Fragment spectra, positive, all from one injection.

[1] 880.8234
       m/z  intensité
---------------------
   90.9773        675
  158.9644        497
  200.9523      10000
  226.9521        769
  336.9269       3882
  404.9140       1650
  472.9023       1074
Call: Probably not a sample metabolite as such: salt cluster ion, C11H13N2O26Na11K+. Elutes at 585 s.

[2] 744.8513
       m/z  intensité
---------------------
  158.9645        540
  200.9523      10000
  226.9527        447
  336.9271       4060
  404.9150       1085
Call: Probably not a sample metabolite as such: salt cluster ion, C8H13O22PNa11+. Elutes at 588 s.

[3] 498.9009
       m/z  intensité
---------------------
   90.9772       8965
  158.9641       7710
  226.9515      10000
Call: Probably not a sample metabolite as such: salt cluster ion, C7H3O10F6Na6+. Elutes at 588 s.

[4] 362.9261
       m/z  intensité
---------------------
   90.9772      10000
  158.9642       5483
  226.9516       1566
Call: Probably not a sample metabolite as such: salt cluster ion, C5H5O10Na6+. Elutes at 589 s.

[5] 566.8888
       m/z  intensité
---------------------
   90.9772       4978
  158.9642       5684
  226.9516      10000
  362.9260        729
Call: Likely inorganic or metal-containing ion. Elutes at 589 s.

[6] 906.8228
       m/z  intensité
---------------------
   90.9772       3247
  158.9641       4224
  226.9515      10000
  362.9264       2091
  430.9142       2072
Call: Probably not a sample metabolite as such: salt cluster ion, C13H13O26Na14+. This scan alone may not settle the call. Elutes at 590 s.

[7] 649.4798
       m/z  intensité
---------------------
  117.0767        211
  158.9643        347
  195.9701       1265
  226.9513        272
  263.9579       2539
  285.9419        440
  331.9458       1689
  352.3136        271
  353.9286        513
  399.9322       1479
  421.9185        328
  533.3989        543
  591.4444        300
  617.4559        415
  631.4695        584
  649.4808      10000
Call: Losses from the precursor: H2O to 631.4695, CH4O to 617.4559. Elutes at 591 s.

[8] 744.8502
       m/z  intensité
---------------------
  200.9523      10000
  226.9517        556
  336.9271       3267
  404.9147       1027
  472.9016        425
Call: Probably not a sample metabolite as such: salt cluster ion, C8H13O22PNa11+. Elutes at 592 s.

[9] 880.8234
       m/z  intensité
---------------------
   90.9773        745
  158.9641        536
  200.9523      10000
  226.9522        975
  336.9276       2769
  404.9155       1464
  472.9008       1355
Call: Probably not a sample metabolite as such: salt cluster ion, C11H13N2O26Na11K+. Elutes at 593 s.

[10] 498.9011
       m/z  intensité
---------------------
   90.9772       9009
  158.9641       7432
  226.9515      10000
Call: Probably not a sample metabolite as such: salt cluster ion, C7H3O10F6Na6+. Elutes at 594 s.

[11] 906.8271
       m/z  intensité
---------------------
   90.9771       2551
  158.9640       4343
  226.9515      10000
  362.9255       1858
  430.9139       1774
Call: Probably not a sample metabolite as such: salt cluster ion, C13H13O26Na14+. This scan alone may not settle the call. Elutes at 594 s.

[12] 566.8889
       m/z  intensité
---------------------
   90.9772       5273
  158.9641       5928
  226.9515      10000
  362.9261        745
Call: Likely inorganic or metal-containing ion. Elutes at 595 s.

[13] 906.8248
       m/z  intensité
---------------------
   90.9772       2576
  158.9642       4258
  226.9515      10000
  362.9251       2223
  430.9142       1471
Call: Probably not a sample metabolite as such: salt cluster ion, C13H13O26Na14+. This scan alone may not settle the call. Elutes at 595 s.

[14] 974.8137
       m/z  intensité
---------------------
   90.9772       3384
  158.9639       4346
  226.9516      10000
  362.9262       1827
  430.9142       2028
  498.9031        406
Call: Probably not a sample metabolite as such: salt cluster ion, C14H10O24F6Na13+. Elutes at 595 s.

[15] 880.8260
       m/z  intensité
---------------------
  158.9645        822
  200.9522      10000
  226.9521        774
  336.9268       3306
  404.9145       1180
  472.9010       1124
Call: Probably not a sample metabolite as such: salt cluster ion, C11H13N2O26Na11K+. Elutes at 596 s.

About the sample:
Source: Stachytarpheta cayennensis
Instrument: Q Exactive
Material: plant
Method: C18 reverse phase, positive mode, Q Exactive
Extract: methanol-water (4:1)
Latitude and longitude as deposited: 21.64 N, 158.07 W
Study: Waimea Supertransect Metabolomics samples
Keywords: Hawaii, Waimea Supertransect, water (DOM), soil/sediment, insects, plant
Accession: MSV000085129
